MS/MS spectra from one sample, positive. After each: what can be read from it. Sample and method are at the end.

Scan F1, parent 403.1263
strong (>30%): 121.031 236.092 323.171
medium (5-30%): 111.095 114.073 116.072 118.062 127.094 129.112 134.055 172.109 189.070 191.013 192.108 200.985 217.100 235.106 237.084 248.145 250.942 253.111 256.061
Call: Mass differences fit SO3 to 323.171. By mass alone: 116.072 C5H10NO2+. Elutes at 63 s.

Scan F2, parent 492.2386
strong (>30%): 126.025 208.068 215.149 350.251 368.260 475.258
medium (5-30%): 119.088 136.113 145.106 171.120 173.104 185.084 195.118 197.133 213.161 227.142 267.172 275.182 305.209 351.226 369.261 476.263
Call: By mass alone: 136.113 C9H14N+. Elutes at 212 s.

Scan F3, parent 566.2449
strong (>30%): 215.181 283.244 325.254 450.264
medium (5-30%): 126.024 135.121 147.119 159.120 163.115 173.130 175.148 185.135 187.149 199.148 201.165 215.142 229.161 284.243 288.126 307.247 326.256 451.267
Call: C25H44NO9S2+; most likely C25H43NO9S2 as [M+H]+. No structure assigned. Estimated probability 0.73. Elutes at 220 s.
Peaks: 147.119 = C8H19S+; 159.120 = C9H19S+; 163.115 = C8H19OS+; 175.148 = C13H19+; 185.135 = C11H21S+; 187.149 = C14H19+; 199.148 = C15H19+; 215.142 = C15H19O+; 229.161 = C13H25OS+; 284.243 = C17H34NS+

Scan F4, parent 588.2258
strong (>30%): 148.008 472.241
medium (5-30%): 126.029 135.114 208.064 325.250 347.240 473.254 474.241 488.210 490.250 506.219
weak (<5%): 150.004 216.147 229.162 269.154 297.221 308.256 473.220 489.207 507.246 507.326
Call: Best ion formula, uncertain: C25H43NNaO9S2+. Elutes at 221 s.

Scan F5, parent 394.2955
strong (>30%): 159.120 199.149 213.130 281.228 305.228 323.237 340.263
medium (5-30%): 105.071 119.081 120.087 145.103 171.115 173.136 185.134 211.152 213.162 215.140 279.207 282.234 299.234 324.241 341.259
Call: Best ion formula, uncertain: C23H40NO4+. Likely class: Steroids and steroid derivatives. Estimated probability 0.90. Elutes at 223 s.
Peaks: 105.071 = C8H9+; 199.149 = C15H19+ (C8H21NO4 lost); 213.162 = C16H21+ (C7H19NO4 lost); 281.228 = C21H29+ (C2H11NO4 lost); 299.234 = C21H31O+ (C2H9NO3 lost); 305.228 = C23H29+ (H11NO4 lost); 323.237 = C23H31O+ (H9NO3 lost); 340.263 = C23H34NO+ (3 H2O lost)

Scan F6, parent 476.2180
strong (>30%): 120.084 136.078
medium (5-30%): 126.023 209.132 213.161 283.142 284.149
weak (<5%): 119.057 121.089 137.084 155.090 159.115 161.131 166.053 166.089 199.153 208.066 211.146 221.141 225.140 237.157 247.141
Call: C27H30N3O5+; most likely C27H29N3O5 as [M+H]+. No structure assigned. Much of the strong signal is not assigned to this ion. Elutes at 223 s.

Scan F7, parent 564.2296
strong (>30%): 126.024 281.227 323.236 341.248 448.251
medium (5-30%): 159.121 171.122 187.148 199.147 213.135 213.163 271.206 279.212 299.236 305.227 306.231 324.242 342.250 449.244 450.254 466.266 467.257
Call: Ranked ion formulas (unconfirmed): C29H39KN3O4S+ 0.60. If right, neutral C29H39N3O4S, [M+K]+. Under C29H39KN3O4S+: main product ions: 466.266 C27H36N3O4+, 299.236 C21H31O+, 213.163 C16H21+, 213.135 C9H22KN2O+, 199.147 C15H19+, 187.148 C14H19+, 159.121 C9H19S+. Elutes at 230 s.

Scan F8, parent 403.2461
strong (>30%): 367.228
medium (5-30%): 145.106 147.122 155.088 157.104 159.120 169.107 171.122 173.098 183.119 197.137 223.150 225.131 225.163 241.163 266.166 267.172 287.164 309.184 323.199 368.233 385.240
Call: Best ion formula, uncertain: C24H35O5+. Elutes at 243 s.

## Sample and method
Source given for the study: animalia
Acquired on: maXis
Preparation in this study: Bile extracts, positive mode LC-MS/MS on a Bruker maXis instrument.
Method: positive mode LC-MS/MS, maXis
Material: bile
Dataset: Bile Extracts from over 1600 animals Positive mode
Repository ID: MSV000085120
